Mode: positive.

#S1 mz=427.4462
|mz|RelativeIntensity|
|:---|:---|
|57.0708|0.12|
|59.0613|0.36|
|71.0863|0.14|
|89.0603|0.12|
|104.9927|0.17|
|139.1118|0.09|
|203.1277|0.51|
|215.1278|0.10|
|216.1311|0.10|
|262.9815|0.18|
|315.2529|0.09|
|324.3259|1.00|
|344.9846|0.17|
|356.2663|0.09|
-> By mass alone: 89.0603 C4H9O2+, 71.0863 C5H11+, 59.0613 C2H7N2+. Formula: undetermined. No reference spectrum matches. CE 25.

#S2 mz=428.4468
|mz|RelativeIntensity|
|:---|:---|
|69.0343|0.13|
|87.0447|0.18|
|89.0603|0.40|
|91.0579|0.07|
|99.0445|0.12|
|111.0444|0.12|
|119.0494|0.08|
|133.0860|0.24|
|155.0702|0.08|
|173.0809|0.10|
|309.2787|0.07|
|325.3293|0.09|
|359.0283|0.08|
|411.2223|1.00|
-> By mass alone: 111.0444 C6H7O2+, 99.0445 C5H7O2+, 89.0603 C4H9O2+, 87.0447 C4H7O2+, 69.0343 C4H5O+. Formula: undetermined. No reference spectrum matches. CE 25.

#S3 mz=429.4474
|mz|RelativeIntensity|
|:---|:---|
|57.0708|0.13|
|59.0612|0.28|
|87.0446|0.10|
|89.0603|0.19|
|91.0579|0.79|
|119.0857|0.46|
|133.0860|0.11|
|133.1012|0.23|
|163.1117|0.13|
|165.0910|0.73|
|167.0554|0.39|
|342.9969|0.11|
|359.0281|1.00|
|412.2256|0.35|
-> By mass alone: 89.0603 C4H9O2+, 87.0446 C4H7O2+, 59.0612 C2H7N2+. Formula: undetermined. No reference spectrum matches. CE 25.

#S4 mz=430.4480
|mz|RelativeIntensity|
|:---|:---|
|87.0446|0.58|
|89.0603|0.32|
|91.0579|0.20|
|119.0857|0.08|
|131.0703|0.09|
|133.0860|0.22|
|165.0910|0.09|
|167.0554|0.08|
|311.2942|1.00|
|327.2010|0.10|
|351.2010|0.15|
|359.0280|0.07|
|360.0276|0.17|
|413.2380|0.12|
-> By mass alone: 89.0603 C4H9O2+, 87.0446 C4H7O2+. Formula: undetermined. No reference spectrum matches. CE 25.

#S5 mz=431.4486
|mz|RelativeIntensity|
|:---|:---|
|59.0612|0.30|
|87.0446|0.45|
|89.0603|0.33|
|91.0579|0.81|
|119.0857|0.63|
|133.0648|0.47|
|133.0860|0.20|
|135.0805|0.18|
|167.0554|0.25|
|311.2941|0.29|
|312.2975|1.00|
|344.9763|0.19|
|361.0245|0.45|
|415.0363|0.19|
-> By mass alone: 89.0603 C4H9O2+, 87.0446 C4H7O2+, 59.0612 C2H7N2+. Formula: undetermined. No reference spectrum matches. CE 25.

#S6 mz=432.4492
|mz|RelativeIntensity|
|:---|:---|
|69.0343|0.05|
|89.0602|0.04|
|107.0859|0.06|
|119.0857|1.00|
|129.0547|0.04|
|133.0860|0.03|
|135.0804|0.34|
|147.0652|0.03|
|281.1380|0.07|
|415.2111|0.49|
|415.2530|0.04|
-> By mass alone: 107.0859 C8H11+, 69.0343 C4H5O+. Formula: undetermined. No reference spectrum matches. CE 25.

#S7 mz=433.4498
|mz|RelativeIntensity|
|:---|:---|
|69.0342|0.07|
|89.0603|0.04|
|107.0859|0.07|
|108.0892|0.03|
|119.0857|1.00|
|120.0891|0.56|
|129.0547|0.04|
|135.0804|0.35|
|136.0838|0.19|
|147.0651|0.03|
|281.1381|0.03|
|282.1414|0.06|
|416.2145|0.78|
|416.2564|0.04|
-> By mass alone: 107.0859 C8H11+, 69.0342 C4H5O+. Formula: undetermined. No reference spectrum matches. CE 25.

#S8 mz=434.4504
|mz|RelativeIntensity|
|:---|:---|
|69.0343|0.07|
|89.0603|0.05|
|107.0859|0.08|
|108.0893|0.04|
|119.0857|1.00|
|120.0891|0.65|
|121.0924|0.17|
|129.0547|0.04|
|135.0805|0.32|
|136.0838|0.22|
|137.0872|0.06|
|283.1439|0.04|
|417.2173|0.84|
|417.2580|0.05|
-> By mass alone: 107.0859 C8H11+, 89.0603 C4H9O2+, 69.0343 C4H5O+. Formula: undetermined. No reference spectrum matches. CE 25.

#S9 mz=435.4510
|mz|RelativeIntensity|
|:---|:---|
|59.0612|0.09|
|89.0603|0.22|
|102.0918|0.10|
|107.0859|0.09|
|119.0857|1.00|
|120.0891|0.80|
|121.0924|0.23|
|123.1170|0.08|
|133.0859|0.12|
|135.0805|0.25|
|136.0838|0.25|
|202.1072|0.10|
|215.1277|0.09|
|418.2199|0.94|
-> By mass alone: 107.0859 C8H11+, 102.0918 C5H12NO+, 89.0603 C4H9O2+, 59.0612 C2H7N2+. Formula: undetermined. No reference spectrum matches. CE 25.

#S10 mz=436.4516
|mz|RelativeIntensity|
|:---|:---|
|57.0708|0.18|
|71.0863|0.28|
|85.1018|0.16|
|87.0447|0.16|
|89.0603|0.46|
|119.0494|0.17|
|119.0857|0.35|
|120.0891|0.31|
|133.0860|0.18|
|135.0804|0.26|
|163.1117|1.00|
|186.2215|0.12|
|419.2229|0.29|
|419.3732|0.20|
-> By mass alone: 89.0603 C4H9O2+, 87.0447 C4H7O2+, 85.1018 C6H13+, 71.0863 C5H11+, 57.0708 C4H9+. Formula: undetermined. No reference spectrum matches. CE 25.

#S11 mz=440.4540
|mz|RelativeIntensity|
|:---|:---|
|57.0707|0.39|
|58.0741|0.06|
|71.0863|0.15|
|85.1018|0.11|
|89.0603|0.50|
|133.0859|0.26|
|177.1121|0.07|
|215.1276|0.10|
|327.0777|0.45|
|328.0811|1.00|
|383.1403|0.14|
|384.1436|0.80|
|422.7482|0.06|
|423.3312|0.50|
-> By mass alone: 89.0603 C4H9O2+, 85.1018 C6H13+, 71.0863 C5H11+, 57.0707 C4H9+. Formula: undetermined. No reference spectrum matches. CE 25.

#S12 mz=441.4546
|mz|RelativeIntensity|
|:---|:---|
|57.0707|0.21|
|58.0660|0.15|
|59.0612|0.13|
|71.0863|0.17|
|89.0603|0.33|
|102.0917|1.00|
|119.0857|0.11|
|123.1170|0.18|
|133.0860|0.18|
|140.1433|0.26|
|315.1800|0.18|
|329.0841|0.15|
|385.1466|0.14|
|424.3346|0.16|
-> By mass alone: 102.0917 C5H12NO+, 89.0603 C4H9O2+, 71.0863 C5H11+, 59.0612 C2H7N2+, 58.0660 C3H8N+, 57.0707 C4H9+. Formula: undetermined. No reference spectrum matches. CE 25.

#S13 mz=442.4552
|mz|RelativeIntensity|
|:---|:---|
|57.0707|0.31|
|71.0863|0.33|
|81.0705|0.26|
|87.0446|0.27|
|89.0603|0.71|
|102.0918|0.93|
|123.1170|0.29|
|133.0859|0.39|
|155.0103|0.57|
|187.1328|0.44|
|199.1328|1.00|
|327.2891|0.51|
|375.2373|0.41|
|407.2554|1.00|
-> By mass alone: 102.0918 C5H12NO+, 89.0603 C4H9O2+, 87.0446 C4H7O2+, 81.0705 C6H9+, 71.0863 C5H11+, 57.0707 C4H9+. Formula: undetermined. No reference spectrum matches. CE 25.

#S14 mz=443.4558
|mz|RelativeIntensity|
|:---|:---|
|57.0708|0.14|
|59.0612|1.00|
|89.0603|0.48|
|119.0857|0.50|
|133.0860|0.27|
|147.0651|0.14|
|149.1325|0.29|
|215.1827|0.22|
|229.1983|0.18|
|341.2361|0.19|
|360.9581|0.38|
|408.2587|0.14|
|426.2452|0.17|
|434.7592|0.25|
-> By mass alone: 89.0603 C4H9O2+, 59.0612 C2H7N2+. Formula: undetermined. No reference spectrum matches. CE 25.

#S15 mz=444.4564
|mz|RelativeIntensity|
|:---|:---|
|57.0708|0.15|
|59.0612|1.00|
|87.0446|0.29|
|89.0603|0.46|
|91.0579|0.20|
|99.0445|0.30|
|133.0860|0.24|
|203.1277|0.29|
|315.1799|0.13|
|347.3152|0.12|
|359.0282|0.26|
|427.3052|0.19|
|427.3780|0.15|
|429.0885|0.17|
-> By mass alone: 99.0445 C5H7O2+, 89.0603 C4H9O2+, 87.0446 C4H7O2+, 59.0612 C2H7N2+. Formula: undetermined. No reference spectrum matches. CE 25.

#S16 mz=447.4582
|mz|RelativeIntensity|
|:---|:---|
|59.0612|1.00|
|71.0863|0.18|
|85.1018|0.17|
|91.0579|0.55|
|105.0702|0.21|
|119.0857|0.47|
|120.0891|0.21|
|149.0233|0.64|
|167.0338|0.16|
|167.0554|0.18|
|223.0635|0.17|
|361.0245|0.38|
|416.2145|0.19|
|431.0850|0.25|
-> By mass alone: 105.0702 C8H9+, 85.1018 C6H13+, 71.0863 C5H11+, 59.0612 C2H7N2+. Formula: undetermined. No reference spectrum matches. CE 25.

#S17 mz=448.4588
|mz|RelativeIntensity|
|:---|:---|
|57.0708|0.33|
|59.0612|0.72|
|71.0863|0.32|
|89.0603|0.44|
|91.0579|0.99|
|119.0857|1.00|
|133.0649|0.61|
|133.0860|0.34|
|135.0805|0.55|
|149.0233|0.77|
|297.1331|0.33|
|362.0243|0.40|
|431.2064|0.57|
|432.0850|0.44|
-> By mass alone: 89.0603 C4H9O2+, 71.0863 C5H11+, 59.0612 C2H7N2+. Formula: undetermined. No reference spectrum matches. CE 25.

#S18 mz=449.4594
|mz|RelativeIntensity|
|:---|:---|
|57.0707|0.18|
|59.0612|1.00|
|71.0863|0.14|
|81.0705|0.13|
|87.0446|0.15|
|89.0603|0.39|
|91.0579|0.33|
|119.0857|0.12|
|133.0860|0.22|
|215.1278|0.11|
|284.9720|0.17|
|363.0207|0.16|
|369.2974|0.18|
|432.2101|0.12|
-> By mass alone: 89.0603 C4H9O2+, 87.0446 C4H7O2+, 81.0705 C6H9+, 71.0863 C5H11+, 59.0612 C2H7N2+, 57.0707 C4H9+. Formula: undetermined. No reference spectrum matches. CE 25.

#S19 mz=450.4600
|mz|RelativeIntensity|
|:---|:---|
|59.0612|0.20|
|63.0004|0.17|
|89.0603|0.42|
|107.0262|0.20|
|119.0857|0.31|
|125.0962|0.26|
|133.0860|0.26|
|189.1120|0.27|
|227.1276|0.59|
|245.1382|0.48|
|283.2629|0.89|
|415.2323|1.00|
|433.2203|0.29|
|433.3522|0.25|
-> By mass alone: 89.0603 C4H9O2+, 59.0612 C2H7N2+. Formula: undetermined. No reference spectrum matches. CE 25.

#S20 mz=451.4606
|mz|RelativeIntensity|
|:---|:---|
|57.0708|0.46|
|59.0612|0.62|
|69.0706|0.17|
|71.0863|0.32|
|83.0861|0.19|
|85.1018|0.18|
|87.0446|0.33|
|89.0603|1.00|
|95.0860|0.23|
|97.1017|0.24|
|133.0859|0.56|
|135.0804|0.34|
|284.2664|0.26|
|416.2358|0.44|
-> By mass alone: 97.1017 C7H13+, 95.0860 C7H11+, 89.0603 C4H9O2+, 87.0446 C4H7O2+, 85.1018 C6H13+, 83.0861 C6H11+, 71.0863 C5H11+, 69.0706 C5H9+, 59.0612 C2H7N2+, 57.0708 C4H9+. Formula: undetermined. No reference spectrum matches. CE 25.

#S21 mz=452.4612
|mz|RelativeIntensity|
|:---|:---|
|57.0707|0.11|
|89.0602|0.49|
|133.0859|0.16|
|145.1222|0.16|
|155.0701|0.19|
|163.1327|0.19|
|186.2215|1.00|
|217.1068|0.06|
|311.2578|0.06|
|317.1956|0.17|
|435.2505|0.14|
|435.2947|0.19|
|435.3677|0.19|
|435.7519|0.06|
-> By mass alone: 89.0602 C4H9O2+, 57.0707 C4H9+. Formula: undetermined. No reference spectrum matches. CE 25.

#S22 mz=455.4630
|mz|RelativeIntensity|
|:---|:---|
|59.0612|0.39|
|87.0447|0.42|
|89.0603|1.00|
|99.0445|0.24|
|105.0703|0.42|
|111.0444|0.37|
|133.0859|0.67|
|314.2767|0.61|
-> By mass alone: 111.0444 C6H7O2+, 105.0703 C8H9+, 99.0445 C5H7O2+, 89.0603 C4H9O2+, 87.0447 C4H7O2+, 59.0612 C2H7N2+. Formula: undetermined. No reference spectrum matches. CE 25.

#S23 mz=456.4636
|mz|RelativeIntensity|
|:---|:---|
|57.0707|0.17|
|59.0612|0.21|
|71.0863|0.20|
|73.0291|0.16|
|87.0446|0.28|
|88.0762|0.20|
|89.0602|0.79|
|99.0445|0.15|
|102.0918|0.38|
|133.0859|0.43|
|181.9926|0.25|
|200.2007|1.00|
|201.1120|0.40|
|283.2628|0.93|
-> By mass alone: 102.0918 C5H12NO+, 99.0445 C5H7O2+, 89.0602 C4H9O2+, 88.0762 C4H10NO+, 87.0446 C4H7O2+, 73.0291 C3H5O2+, 71.0863 C5H11+, 59.0612 C2H7N2+, 57.0707 C4H9+. Formula: undetermined. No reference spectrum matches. CE 25.

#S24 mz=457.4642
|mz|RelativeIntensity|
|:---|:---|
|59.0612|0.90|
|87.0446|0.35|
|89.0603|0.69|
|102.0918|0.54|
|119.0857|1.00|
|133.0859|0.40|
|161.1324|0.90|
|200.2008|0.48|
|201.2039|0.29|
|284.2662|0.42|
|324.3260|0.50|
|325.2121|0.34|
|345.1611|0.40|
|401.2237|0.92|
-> By mass alone: 102.0918 C5H12NO+, 89.0603 C4H9O2+, 87.0446 C4H7O2+, 59.0612 C2H7N2+. Formula: undetermined. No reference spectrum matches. CE 25.

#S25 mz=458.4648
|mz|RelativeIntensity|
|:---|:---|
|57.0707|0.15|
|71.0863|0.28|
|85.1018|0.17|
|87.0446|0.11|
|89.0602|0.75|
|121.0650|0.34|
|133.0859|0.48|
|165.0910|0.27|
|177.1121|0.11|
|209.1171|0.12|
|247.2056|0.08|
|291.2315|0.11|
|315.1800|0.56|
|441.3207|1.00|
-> By mass alone: 89.0602 C4H9O2+, 87.0446 C4H7O2+, 85.1018 C6H13+, 71.0863 C5H11+, 57.0707 C4H9+. Formula: undetermined. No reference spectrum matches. CE 25.

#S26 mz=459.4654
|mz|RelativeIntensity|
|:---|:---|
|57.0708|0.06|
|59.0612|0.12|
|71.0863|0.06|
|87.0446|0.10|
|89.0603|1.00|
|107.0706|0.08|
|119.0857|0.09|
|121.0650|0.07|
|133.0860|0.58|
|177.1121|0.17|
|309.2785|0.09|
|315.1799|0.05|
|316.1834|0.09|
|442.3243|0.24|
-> By mass alone: 107.0706 C4H11O3+, 89.0603 C4H9O2+, 87.0446 C4H7O2+, 71.0863 C5H11+, 59.0612 C2H7N2+. Formula: undetermined. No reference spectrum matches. CE 25.

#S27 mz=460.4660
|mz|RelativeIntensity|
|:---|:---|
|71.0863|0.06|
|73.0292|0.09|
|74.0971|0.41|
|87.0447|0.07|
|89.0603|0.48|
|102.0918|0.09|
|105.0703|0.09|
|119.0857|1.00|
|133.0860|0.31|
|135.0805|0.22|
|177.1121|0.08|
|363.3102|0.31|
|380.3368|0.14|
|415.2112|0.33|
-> By mass alone: 105.0703 C8H9+, 102.0918 C5H12NO+, 89.0603 C4H9O2+, 87.0447 C4H7O2+, 74.0971 C4H12N+, 73.0292 C3H5O2+, 71.0863 C5H11+. Formula: undetermined. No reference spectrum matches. CE 25.

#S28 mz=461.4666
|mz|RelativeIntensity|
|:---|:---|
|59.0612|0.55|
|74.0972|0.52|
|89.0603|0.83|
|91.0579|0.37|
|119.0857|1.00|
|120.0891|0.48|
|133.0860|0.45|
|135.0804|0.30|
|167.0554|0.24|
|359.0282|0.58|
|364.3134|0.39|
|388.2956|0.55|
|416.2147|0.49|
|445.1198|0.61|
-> By mass alone: 89.0603 C4H9O2+, 74.0972 C4H12N+, 59.0612 C2H7N2+. Formula: undetermined. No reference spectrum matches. CE 25.

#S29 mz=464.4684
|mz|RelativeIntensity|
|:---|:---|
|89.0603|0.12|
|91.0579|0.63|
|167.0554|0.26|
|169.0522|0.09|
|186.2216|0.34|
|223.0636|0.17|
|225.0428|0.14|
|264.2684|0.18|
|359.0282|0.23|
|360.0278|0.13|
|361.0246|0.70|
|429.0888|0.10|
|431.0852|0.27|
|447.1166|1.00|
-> By mass alone: 169.0522 C9H5N4+, 89.0603 C4H9O2+. Formula: undetermined. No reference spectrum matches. CE 25.

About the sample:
Organism or sample type: Mus musculus
MS platform: Thermo Q Exactive Plus Orbitrap
Study design: Mice were orally gavaged weekly for 12 weeks with 50 nm nanoplastic or 500 nm microplastic polystyrene particles, or PBS as control. Liver lipidomics was used to assess changes in hepatic lipid metabolism after particle ingestion.
Dose: 100 mg/kg body weight weekly
Treatment: 50 nm polystyrene nanoplastic
Material: liver
Time: 12 weeks
Sample: condition: 50 nm
Title: Investigation of Hepatic Lipid Alterations Following and Nanoplastic-Ingestion
Accession: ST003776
